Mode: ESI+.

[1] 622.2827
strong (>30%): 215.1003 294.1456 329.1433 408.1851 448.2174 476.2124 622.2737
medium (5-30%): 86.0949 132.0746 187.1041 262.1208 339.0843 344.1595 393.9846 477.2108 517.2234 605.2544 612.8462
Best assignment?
Neutral losses: NH3 to 605.2544. Formula: undetermined. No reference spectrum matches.

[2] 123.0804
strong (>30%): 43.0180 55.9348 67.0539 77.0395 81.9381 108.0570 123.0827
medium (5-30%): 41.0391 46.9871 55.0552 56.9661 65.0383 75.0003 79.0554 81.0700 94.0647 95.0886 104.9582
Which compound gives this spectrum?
C8H11O+; most likely C8H10O as [M+H]+. No structure assigned.
Peak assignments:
m/z 41.0391 C3H5+
m/z 43.0180 C2H3O+
m/z 55.0552 C4H7+
m/z 65.0383 C5H5+
m/z 67.0539 C5H7+
m/z 77.0395 C6H5+
m/z 79.0554 C6H7+
m/z 81.0700 C6H9+

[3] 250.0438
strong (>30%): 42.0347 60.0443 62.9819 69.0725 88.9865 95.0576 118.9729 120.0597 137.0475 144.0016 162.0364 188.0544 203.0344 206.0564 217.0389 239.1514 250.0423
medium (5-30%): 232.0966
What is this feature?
Fragments with one fitting formula: 60.0443 C2H6NO+, 42.0347 C2H4N+. Formula: undetermined. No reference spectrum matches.

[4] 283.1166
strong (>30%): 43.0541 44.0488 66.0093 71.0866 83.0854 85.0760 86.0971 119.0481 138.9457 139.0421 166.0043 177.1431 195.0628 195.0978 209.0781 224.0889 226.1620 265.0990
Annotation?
Fragments with one fitting formula: 86.0971 C5H12N+, 85.0760 C4H9N2+, 83.0854 C6H11+, 71.0866 C5H11+, 44.0488 C2H6N+, 43.0541 C3H7+. Commonly read as 86.0971 (leucine or isoleucine immonium), though other structures fit. Formula: undetermined. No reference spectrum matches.

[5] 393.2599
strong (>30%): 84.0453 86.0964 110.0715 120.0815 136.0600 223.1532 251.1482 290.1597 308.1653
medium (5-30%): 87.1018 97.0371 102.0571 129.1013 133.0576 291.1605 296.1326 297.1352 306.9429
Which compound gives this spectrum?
Fragments with one fitting formula: 120.0815 C8H10N+, 86.0964 C5H12N+, 84.0453 C4H6NO+. Commonly read as 120.0815 (phenylalanine immonium), 86.0964 (leucine or isoleucine immonium), 84.0453 (glutamate or glutamine fragment), though other structures fit. Formula: undetermined. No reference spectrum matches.

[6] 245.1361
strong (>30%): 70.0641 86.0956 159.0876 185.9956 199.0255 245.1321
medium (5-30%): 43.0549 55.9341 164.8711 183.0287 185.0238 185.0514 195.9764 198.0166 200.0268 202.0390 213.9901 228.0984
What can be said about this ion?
Fragments with one fitting formula: 86.0956 C5H12N+, 70.0641 C4H8N+, 43.0549 C3H7+. Commonly read as 86.0956 (leucine or isoleucine immonium), 70.0641 (proline immonium), though other structures fit. Formula: undetermined. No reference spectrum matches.

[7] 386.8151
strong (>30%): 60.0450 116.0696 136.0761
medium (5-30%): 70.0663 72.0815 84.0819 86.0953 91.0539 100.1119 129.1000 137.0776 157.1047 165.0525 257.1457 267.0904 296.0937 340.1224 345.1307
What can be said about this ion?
Fragments with one fitting formula: 136.0761 C8H10NO+, 116.0696 C5H10NO2+, 100.1119 C6H14N+, 91.0539 C7H7+, 86.0953 C5H12N+, 84.0819 C5H10N+, 72.0815 C4H10N+, 60.0450 C2H6NO+. Commonly read as 136.0761 (tyrosine immonium), 86.0953 (leucine or isoleucine immonium), 84.0819 (lysine or pipecolate immonium), though other structures fit. Formula: undetermined. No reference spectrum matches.

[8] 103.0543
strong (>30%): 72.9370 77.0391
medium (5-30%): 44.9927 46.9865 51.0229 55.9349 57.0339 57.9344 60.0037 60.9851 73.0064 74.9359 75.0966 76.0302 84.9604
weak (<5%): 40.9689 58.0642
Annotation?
Fragments with one fitting formula: 77.0391 C6H5+, 51.0229 C4H3+. Formula: undetermined. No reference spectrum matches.

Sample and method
Species: Homo sapiens
Instrument: 6545 Q-TOF LC/MS
Study: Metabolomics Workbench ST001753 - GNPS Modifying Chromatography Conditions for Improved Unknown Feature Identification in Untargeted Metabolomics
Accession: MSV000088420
